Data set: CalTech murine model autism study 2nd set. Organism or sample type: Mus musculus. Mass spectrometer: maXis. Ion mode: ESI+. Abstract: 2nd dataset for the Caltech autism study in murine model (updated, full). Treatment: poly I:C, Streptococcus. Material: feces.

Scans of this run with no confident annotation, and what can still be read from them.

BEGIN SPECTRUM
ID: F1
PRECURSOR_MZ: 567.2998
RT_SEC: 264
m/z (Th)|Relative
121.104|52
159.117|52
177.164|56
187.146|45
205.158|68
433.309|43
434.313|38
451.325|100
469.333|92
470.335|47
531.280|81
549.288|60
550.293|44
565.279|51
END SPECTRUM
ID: Mass differences fit H2O to 549.288, 2 H2O to 531.280. Tentative composition C30H47O8S+. A better scan would help confirm this.

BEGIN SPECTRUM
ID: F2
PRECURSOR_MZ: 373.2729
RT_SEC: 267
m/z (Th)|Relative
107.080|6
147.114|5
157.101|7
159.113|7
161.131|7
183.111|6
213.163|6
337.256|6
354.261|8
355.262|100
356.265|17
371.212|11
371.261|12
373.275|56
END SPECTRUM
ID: Mass differences fit H2O to 355.262. Ion C24H37O3+, likely [M+H]+ of C24H36O3; structure open. Class: Steroids and steroid derivatives. (p = 0.79)

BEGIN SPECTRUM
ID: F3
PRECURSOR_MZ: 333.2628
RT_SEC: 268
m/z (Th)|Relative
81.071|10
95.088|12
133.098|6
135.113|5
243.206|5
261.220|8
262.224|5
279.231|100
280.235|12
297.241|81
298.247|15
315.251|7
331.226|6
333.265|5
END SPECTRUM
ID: Mass differences fit 2 H2O to 297.241, 3 H2O to 279.231. Ion C18H37O5+, likely [M+H]+ of C18H36O5; structure open. A better scan would help confirm this. (p = 0.75)

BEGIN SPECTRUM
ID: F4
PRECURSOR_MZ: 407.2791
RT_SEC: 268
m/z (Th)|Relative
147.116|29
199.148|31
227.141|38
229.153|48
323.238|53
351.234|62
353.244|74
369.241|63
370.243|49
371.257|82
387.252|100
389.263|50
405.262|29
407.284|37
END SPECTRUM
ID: Ion C24H39O5+, likely [M+H]+ of C24H38O5; structure open.

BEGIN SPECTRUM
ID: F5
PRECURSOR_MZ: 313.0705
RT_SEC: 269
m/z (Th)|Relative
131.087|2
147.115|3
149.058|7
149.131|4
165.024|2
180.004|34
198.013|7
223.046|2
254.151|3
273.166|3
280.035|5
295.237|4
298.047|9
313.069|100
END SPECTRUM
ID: Tentative composition C17H13O6+.

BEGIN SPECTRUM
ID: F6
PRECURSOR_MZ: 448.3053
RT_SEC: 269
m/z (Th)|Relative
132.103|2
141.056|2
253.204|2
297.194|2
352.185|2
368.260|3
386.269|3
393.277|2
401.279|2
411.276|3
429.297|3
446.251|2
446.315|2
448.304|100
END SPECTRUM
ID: Tentative composition C26H42NO5+.

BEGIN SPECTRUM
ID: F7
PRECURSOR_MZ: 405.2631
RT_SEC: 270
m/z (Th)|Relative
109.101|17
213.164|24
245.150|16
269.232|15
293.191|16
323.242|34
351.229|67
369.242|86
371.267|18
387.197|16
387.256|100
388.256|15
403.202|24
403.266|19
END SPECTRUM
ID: Mass differences fit 2 H2O to 369.242. Ion C24H37O5+, likely [M+H]+ of C24H36O5; structure open.

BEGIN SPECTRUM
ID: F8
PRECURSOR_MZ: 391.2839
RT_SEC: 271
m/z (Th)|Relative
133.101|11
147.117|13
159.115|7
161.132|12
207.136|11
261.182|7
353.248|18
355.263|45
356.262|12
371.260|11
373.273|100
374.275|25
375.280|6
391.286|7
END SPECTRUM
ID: Mass differences fit H2O to 373.273, 2 H2O to 355.263. Tentatively cholic acid, CC(CCC(=O)O)C1CCC2C3C(O)CC4CC(O)CCC4(C)C3CC(O)C12C or a related isomer (C24H40O5, [M+H-H2O]+). Class: Steroids and steroid derivatives. (p = 0.58).
Chance of each structure: 3beta-Hydroxy-11-oxo-5beta-cholan-24-oic Acid, CC(CCC(=O)O)C1CCC2C3CCC4CC(O)CCC4(C)C3C(=O)CC12C as [M+H]+ 6% | cholic acid, CC(CCC(=O)O)C1CCC2C3C(O)CC4CC(O)CCC4(C)C3CC(O)C12C as [M+H-H2O]+ 4% | 3a,7k-chenodeoxy-cholic-acid, CC(CCC(=O)O)C1CCC2C3C(=O)CC4CC(O)CCC4(C)C3CCC12C as [M+H]+ 4% | not listed 86%

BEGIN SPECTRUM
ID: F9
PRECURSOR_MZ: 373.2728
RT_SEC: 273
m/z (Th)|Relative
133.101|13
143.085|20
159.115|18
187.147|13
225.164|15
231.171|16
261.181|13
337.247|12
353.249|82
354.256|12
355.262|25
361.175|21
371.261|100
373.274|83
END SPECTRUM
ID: Mass differences fit H2O to 355.262. The ion is C24H37O3+.

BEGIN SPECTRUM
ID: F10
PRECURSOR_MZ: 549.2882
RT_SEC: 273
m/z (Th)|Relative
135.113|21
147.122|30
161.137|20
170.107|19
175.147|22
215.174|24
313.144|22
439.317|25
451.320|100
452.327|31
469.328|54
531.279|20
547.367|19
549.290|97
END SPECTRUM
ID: Tentative composition C30H45O7S+.

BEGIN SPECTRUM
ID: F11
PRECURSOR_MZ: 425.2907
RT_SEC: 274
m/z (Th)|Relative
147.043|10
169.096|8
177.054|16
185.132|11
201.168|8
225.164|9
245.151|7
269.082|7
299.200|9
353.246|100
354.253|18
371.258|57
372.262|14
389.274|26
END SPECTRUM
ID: Mass differences fit 3 H2O to 371.258. Ion C24H41O6+, likely [M+H]+ of C24H40O6; structure open. Class: Steroids and steroid derivatives. (p = 0.81)

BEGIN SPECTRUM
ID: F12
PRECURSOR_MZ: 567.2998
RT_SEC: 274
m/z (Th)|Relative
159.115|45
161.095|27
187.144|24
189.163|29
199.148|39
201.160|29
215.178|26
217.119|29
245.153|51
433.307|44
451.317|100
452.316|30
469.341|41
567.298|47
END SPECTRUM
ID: Tentative composition C30H47O8S+. A better scan would help confirm this.

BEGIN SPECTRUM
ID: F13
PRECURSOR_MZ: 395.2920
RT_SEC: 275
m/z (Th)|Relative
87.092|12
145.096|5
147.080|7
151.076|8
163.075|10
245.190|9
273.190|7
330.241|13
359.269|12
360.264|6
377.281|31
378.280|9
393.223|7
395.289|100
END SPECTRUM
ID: Mass differences fit H2O to 377.281. Tentative composition C22H39N2O4+. A better scan would help confirm this. (p = 0.73)

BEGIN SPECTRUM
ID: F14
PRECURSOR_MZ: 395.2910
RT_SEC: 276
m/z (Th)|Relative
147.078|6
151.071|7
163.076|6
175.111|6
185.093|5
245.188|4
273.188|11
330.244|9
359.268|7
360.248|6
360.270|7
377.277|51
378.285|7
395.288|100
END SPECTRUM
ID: Tentative composition C22H39N2O4+. A better scan would help confirm this.

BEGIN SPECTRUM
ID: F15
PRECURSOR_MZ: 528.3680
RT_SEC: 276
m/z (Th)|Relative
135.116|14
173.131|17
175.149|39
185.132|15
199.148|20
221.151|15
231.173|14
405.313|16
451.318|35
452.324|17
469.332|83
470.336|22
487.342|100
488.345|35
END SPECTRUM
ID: Tentative composition C32H50NO5+. (p = 0.56)

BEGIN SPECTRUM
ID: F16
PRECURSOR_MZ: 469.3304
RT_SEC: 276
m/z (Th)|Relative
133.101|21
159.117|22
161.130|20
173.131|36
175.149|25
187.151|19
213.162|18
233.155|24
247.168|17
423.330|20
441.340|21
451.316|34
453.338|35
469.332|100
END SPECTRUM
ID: The ion is C30H45O4+.

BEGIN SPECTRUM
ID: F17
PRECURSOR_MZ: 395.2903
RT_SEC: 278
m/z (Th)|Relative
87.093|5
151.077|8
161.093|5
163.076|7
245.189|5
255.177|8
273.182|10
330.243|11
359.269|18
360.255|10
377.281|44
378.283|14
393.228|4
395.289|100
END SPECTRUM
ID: Mass differences fit 2 H2O to 359.269. Tentative composition C22H39N2O4+. A better scan would help confirm this.

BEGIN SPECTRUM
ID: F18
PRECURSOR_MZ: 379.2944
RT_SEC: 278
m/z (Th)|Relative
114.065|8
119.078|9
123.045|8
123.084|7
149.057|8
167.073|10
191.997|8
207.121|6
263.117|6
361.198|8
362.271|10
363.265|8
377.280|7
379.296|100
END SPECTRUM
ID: Tentative composition C22H39N2O3+. A better scan would help confirm this.

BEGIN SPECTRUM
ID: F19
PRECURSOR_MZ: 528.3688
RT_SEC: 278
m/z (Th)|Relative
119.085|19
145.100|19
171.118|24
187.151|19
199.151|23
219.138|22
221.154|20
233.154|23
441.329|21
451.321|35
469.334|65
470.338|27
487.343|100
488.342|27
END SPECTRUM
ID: Tentative composition C32H50NO5+. Another ion of the same compound would help confirm this.

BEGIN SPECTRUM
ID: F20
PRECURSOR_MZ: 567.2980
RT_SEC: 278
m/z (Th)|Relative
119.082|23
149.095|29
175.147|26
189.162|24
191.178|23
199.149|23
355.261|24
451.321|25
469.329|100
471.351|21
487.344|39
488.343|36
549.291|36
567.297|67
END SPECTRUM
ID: Tentative composition C30H47O8S+.

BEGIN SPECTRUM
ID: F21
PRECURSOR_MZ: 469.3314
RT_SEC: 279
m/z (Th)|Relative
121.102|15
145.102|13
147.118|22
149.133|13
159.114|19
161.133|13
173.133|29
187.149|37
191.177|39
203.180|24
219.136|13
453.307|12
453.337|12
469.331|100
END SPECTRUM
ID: Tentative composition C30H45O4+.

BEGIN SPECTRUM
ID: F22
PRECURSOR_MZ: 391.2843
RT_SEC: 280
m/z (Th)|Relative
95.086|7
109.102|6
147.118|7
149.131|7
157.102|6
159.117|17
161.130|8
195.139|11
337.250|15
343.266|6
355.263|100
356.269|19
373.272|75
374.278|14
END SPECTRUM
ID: Mass differences fit 2 H2O to 355.263. Likely cholic acid, CC(CCC(=O)O)C1CCC2C3C(O)CC4CC(O)CCC4(C)C3CC(O)C12C or a close isomer (C24H40O5, [M+H-H2O]+). Class: Steroids and steroid derivatives. (p = 0.74).
Chance of each structure: cholic acid, CC(CCC(=O)O)C1CCC2C3C(O)CC4CC(O)CCC4(C)C3CC(O)C12C as [M+H-H2O]+ 18% | CC(CCC(=O)O)C1CCC2C3CCC4CC(O)CCC4(C)C34OC4CC12C as [M+H]+ 4% | 3beta-Hydroxy-11-oxo-5beta-cholan-24-oic Acid, CC(CCC(=O)O)C1CCC2C3CCC4CC(O)CCC4(C)C3C(=O)CC12C as [M+H]+ 4% | CC(CCC(=O)O)C1CCC2C3C(O)CC4CC(O)CCC4(C)C3C(O)CC12C as [M+H-H2O]+ 4% | 3alpha,12alpha,15alpha-Trihydroxy-5beta-cholan-24-oic Acid, CC(CCC(=O)O)C1CC(O)C2C3CCC4CC(O)CCC4(C)C3CC(O)C12C as [M+H-H2O]+ 4% | not listed 66%

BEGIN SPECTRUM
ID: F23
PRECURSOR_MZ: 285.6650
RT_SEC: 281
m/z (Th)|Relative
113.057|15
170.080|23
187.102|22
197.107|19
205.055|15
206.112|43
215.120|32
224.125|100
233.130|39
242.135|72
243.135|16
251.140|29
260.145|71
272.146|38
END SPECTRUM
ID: Not annotated.

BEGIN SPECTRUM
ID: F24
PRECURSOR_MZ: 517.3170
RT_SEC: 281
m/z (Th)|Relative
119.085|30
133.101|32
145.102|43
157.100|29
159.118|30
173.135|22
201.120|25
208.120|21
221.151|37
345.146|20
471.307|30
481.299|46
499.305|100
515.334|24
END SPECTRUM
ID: Mass differences fit H2O to 499.305. Fragments with one fitting formula: 157.100 C12H13+, 145.102 C11H13+, 133.101 C10H13+, 119.085 C9H11+.

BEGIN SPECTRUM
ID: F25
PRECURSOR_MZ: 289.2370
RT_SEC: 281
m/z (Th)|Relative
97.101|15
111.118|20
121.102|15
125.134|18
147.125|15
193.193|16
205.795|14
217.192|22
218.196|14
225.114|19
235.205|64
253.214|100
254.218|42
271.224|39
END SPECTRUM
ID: Mass differences fit 3 H2O to 235.205. Tentative composition C16H33O4+.

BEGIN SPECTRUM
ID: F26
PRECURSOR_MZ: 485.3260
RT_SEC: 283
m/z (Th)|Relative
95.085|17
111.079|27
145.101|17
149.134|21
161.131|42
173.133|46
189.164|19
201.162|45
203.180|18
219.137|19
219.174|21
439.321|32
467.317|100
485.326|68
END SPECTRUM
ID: Mass differences fit CH2O2 to 439.321. Ion C30H45O5+, likely [M+H]+ of C30H44O5; structure open.

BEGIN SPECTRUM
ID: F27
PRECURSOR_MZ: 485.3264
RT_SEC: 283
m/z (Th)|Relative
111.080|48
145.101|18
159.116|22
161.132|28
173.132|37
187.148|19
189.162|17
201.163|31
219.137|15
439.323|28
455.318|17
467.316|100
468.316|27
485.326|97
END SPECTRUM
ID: Mass differences fit H2O to 467.316. Ion C30H45O5+, likely [M+H]+ of C30H44O5; structure open. (p = 0.80)

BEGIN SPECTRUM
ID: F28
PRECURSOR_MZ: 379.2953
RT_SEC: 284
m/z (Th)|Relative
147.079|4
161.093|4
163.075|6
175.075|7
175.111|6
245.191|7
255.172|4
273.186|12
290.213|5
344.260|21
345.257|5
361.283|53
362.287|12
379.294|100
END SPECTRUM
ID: Tentative composition C22H39N2O3+. A better scan would help confirm this.

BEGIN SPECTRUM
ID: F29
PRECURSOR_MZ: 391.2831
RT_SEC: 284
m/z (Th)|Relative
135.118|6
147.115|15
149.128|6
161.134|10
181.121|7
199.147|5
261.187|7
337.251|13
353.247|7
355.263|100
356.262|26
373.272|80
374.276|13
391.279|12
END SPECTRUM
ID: Mass differences fit H2O to 373.272, 2 H2O to 355.263, 3 H2O to 337.251. The ion is C24H39O4+. A better scan would help confirm this. (p = 0.98)
